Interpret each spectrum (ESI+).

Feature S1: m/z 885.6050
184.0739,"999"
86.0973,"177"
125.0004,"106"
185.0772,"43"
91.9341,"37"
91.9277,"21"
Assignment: Tentative composition C48H87NO11P+. The selected precursor is its M+1 isotope peak. Estimated probability 0.74. RT 775 s.

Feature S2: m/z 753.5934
753.5904,"999" (C41H83N2NaO6P+ precursor)
570.5236,"758"
86.0973,"538" (C5H12N+)
146.9823,"529"
694.5172,"518" (C38H74NNaO6P+ loss of C3H9N)
612.5441,"353"
611.5413,"352"
57.0709,"209" (C4H9+)
71.0865,"204" (C5H11+)
571.5277,"192"
69.0708,"164" (C5H9+)
184.0740,"162"
85.1020,"120" (C6H13+)
83.0862,"119" (C6H11+)
695.5236,"114"
81.0709,"103" (C6H9+)
95.0862,"101" (C7H11+)
57.0345,"84" (C3H5O+)
97.1020,"84" (C7H13+)
91.9309,"79"
71.0738,"74"
613.5471,"71"
67.0552,"70" (C5H7+)
88.1130,"68" (C5H14N+)
55.0552,"56" (C4H7+)
93.0707,"56" (C7H9+)
530.5307,"55"
79.0551,"51" (C6H7+)
Assignment: Likely the lipid SM 36:1;O2 (C41H83N2O6P, [M+Na]+). Estimated probability 0.89. RT 773 s.

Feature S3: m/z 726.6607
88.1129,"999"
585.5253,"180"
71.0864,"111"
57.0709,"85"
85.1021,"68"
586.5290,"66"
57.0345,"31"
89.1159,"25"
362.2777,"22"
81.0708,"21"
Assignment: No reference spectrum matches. Formula: undetermined. Low-mass fragments fit 88.1129 C5H14N+, 85.1021 C6H13+, 71.0864 C5H11+, 57.0709 C4H9+. RT 772 s.

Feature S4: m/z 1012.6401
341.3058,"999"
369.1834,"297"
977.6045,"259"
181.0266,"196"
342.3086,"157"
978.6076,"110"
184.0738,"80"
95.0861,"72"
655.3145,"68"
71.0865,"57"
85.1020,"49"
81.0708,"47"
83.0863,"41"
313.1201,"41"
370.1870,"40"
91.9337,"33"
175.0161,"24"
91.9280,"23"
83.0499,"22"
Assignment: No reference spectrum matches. Formula: undetermined. Mass differences fit H2O + NH3 to 977.6045. Low-mass fragments fit 95.0861 C7H11+, 71.0865 C5H11+. RT 776 s.

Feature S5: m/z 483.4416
102.1284,"999"
71.0864,"860" (C5H11+)
57.0708,"777" (C4H9+)
85.1021,"698" (C6H13+)
101.0605,"456" (C5H9O2+)
129.0549,"405" (C6H9O3+)
111.0447,"403" (C6H7O2+)
147.0656,"395" (C6H11O4+)
59.0612,"190"
297.2432,"180" (C18H33O3+)
99.1171,"155" (C7H15+)
88.1125,"74"
91.9331,"63"
460.9618,"60"
227.2012,"59" (C14H27O2+)
222.2416,"58"
55.0550,"56" (C4H7+)
315.2561,"53" (C18H35O4+)
83.0500,"52" (C5H7O+)
310.9740,"48"
222.7410,"47"
225.9445,"44"
Assignment: Ion C30H59O4+, likely [M+H]+ of C30H58O4; structure open. Estimated probability 0.96. RT 763 s.
Possible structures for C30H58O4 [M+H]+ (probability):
  24% bis(10-methylundecyl) hexanedioate, CC(C)CCCCCCCCCOC(=O)CCCCC(=O)OCCCCCCCCCC(C)C
  9% didodecyl hexanedioate, CCCCCCCCCCCCOC(=O)CCCCC(=O)OCCCCCCCCCCCC
  5% bis(2-ethyldecyl) hexanedioate, CCCCCCCCC(CC)COC(=O)CCCCC(=O)OCC(CC)CCCCCCCC
  4% bis(2-butyloctyl) hexanedioate, CCCCCCC(CCCC)COC(=O)CCCCC(=O)OCC(CCCC)CCCCCC
  58% something else

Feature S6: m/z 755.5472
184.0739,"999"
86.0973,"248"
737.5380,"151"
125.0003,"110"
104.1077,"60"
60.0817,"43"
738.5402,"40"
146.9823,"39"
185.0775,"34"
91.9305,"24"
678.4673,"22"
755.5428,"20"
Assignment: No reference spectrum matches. Formula: undetermined. Mass differences fit H2O to 737.5380. Low-mass fragments fit 104.1077 C5H14NO+, 86.0973 C5H12N+. RT 771 s.

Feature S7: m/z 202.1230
202.1231,"999" (C13H16NO+ precursor)
174.0917,"445" (C11H12NO+ loss of C2H4)
175.0952,"32"
91.9300,"15"
173.0845,"14"
102.0918,"10"
Assignment: Tentatively 6-ethoxy-2,4-dimethylquinoline, CCOc1ccc2nc(C)cc(C)c2c1 (C13H15NO, [M+H]+). Estimated probability 0.66. RT 770 s.
Possible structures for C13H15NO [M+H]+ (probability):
  66% 6-ethoxy-2,4-dimethylquinoline, CCOc1ccc2nc(C)cc(C)c2c1
  34% something else

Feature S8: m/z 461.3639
85.1020,"999" (C6H13+)
149.0237,"847" (C8H5O3+)
71.0864,"823" (C5H11+)
57.0709,"634" (C4H9+)
59.0613,"332"
91.9343,"126"
428.3647,"106"
99.1175,"101" (C7H15+)
91.9281,"101"
429.3684,"46"
88.1131,"42"
141.1646,"38"
263.7375,"36"
203.1087,"36"
334.2660,"33"
86.1051,"32"
72.0897,"29"
121.1168,"22"
53.0032,"21"
Assignment: Tentatively CC(C)CCCCCCCCOC(=O)c1ccccc1C(=O)OCCCCCCCC(C)C or a related isomer (C29H48O4, [M+H]+). Estimated probability 0.51. RT 764 s.
Possible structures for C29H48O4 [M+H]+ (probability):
  10% CC(C)CCCCCCCCOC(=O)c1ccccc1C(=O)OCCCCCCCC(C)C
  8% 1-O-decyl 2-O-undecyl benzene-1,2-dicarboxylate, CCCCCCCCCCCOC(=O)c1ccccc1C(=O)OCCCCCCCCCC
  5% CC(C)CCCCCCCCCCOC(=O)c1ccccc1C(=O)OCCCCCC(C)C
  4% 1-O-decyl 2-O-(9-methyldecyl) benzene-1,2-dicarboxylate, CCCCCCCCCCOC(=O)c1ccccc1C(=O)OCCCCCCCCC(C)C
  3% 2-O-(8-methylnonyl) 1-O-undecyl benzene-1,2-dicarboxylate, CCCCCCCCCCCOC(=O)c1ccccc1C(=O)OCCCCCCCC(C)C
  70% something else

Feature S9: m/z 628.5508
593.5159,"999" (C37H69O5+ loss of H2O + NH3)
341.3060,"691" (C21H41O3+)
95.0863,"540" (C7H11+)
81.0708,"407" (C6H9+)
109.1018,"295" (C8H13+)
71.0865,"280" (C5H11+)
594.5219,"276"
327.2536,"259" (C19H35O4+)
67.0552,"218" (C5H7+)
69.0709,"213" (C5H9+)
57.0708,"202" (C4H9+)
83.0863,"165" (C6H11+)
123.1174,"152" (C9H15+)
85.1019,"135" (C6H13+)
97.1019,"135" (C7H13+)
235.2062,"102" (C16H27O+)
111.1177,"95" (C8H15+)
217.1957,"86" (C16H25+)
59.0613,"86"
91.9338,"85"
207.2113,"81" (C15H27+)
342.3075,"78"
73.0293,"78" (C3H5O2+)
137.1330,"67" (C10H17+)
65.9469,"40"
89.0604,"39"
133.1020,"37"
91.9277,"36"
Assignment: Tentative composition C37H74NO6+. RT 767 s.

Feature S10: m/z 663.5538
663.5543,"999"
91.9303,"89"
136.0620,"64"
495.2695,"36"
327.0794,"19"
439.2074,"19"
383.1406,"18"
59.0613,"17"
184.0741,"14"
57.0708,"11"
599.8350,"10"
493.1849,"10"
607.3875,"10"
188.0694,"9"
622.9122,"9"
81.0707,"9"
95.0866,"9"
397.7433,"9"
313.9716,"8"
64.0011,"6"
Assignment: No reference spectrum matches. Formula: undetermined. Low-mass fragments fit 95.0866 C7H11+, 81.0707 C6H9+, 59.0613 C2H7N2+, 57.0708 C4H9+. RT 771 s.

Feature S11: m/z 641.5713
605.5519,"999" (C39H73O4+ loss of 2 H2O)
341.3056,"378" (C21H41O3+)
95.0862,"350" (C7H11+)
606.5549,"305"
57.0708,"280" (C4H9+)
339.2898,"279" (C21H39O3+)
71.0864,"270" (C5H11+)
69.0708,"262" (C5H9+)
81.0706,"240" (C6H9+)
83.0863,"239" (C6H11+)
97.1019,"226" (C7H13+)
109.1017,"191" (C8H13+)
85.1019,"186" (C6H13+)
67.0551,"168" (C5H7+)
123.1173,"95" (C9H15+)
55.0551,"83" (C4H7+)
111.1175,"75" (C8H15+)
135.1173,"71" (C10H15+)
121.1016,"64" (C9H13+)
342.3084,"56"
265.2535,"54" (C18H33O+)
59.0612,"49"
91.9334,"33"
93.0708,"29"
607.5329,"26"
340.2949,"26"
89.0604,"25"
623.5571,"23"
Assignment: Tentative composition C39H77O6+. RT 769 s.

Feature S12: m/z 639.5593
621.5463,"999" (C39H73O5+ loss of H2O)
341.3065,"688" (C21H41O3+)
91.9313,"425"
85.1020,"382" (C6H13+)
622.5514,"380"
355.2857,"370" (C21H39O4+)
71.0865,"336" (C5H11+)
95.0863,"311" (C7H11+)
57.0709,"290" (C4H9+)
113.0968,"264" (C7H13O+)
81.0709,"246" (C6H9+)
97.1019,"244" (C7H13+)
299.2586,"225" (C18H35O3+)
83.0864,"204" (C6H11+)
69.0708,"189" (C5H9+)
109.1019,"184" (C8H13+)
123.1174,"182" (C9H15+)
67.0552,"112" (C5H7+)
338.3423,"69"
55.0551,"68" (C4H7+)
342.3106,"63"
135.1171,"62" (C10H15+)
59.0613,"57"
175.1488,"57" (C13H19+)
93.0708,"56" (C7H9+)
629.0314,"52"
133.1021,"52" (C10H13+)
99.0611,"50"
Assignment: Tentative composition C39H75O6+. RT 775 s.

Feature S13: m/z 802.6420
184.0739,"999"
86.0972,"157" (C5H12N+)
744.5932,"144" (C42H83NO7P+ loss of C2H6N2)
125.0001,"95"
185.0774,"72"
60.0817,"41" (C3H10N+)
745.5919,"32"
104.1076,"24"
Assignment: A weak lead: SM 39:3;O3, C44H85N2O7P, [M+NH4]+. Estimated probability 0.61. RT 776 s.

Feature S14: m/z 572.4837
383.3165,"999" (C23H43O4+)
71.0864,"272" (C5H11+)
155.1434,"227" (C10H19O+)
95.0863,"226" (C7H11+)
81.0707,"174" (C6H9+)
384.3195,"165"
85.1019,"146" (C6H13+)
57.0708,"135" (C4H9+)
67.0551,"59" (C5H7+)
91.9285,"45"
137.1330,"44" (C10H17+)
Assignment: Tentative composition C33H66NO6+. RT 776 s.

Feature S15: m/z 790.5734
790.5740,"999" (C44H82NNaO7P+ precursor)
146.9822,"859" (C2H5NaO4P+)
86.0972,"809" (C5H12N+)
731.5004,"508" (C41H73NaO7P+ loss of C3H9N)
71.0864,"498" (C5H11+)
184.0740,"489"
57.0709,"416" (C4H9+)
85.1020,"330" (C6H13+)
607.5070,"205"
361.2747,"179"
732.5020,"154"
57.0345,"141" (C3H5O+)
67.0551,"105" (C5H7+)
71.0738,"92"
95.0863,"84" (C7H11+)
81.0707,"75" (C6H9+)
608.5072,"75"
93.0708,"74" (C7H9+)
91.0550,"72" (C7H7+)
91.9295,"64"
119.0863,"61" (C9H11+)
185.0777,"60"
125.0005,"53"
79.0553,"51" (C6H7+)
107.0865,"50" (C8H11+)
585.5259,"50"
69.0708,"45" (C5H9+)
105.0707,"44" (C8H9+)
Assignment: A weak lead: PC O-36:4, C44H82NO7P, [M+Na]+. Estimated probability 0.55. RT 766 s.

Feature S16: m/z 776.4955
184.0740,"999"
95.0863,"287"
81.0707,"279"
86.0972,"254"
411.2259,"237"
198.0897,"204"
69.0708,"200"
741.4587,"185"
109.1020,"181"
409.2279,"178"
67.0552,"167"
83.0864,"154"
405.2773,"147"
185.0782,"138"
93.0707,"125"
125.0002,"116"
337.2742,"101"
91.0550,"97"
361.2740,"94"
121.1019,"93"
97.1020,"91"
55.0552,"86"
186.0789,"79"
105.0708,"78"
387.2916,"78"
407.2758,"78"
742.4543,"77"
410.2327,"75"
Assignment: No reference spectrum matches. Formula: undetermined. Mass differences fit H2O + NH3 to 741.4587. Low-mass fragments fit 121.1019 C9H13+, 109.1020 C8H13+, 105.0708 C8H9+, 97.1020 C7H13+, 95.0863 C7H11+, 93.0707 C7H9+, 91.0550 C7H7+, 86.0972 C5H12N+, 83.0864 C6H11+, 81.0707 C6H9+, 69.0708 C5H9+, 67.0552 C5H7+, 55.0552 C4H7+. RT 775 s.

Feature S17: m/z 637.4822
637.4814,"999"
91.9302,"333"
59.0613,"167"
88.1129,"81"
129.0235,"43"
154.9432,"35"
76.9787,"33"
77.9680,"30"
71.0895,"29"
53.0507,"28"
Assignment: Ion formula C39H66NaO5+; adduct and structure open. Another ion of the same compound would help confirm this. RT 764 s.

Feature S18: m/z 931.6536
184.0739,"999"
86.0973,"199" (C5H12N+)
125.0004,"104" (C2H6O4P+)
185.0771,"40"
Assignment: Tentative composition C53H92N2O9P+. Estimated probability 0.66. RT 775 s.

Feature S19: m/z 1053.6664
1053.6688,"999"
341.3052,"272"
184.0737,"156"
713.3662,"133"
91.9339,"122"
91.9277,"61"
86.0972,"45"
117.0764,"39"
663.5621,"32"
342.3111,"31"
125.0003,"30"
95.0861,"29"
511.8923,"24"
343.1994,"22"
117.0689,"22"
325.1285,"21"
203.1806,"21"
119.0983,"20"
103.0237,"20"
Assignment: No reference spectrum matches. Formula: undetermined. Low-mass fragments fit 95.0861 C7H11+, 86.0972 C5H12N+. RT 771 s.

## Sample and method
Organism: Homo sapiens
MS platform: Q-Exactive
Preparation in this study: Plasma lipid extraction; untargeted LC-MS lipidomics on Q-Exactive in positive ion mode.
Material: plasma
Method: positive mode LC-MS, Q-Exactive
Clinical group: normal control
Project: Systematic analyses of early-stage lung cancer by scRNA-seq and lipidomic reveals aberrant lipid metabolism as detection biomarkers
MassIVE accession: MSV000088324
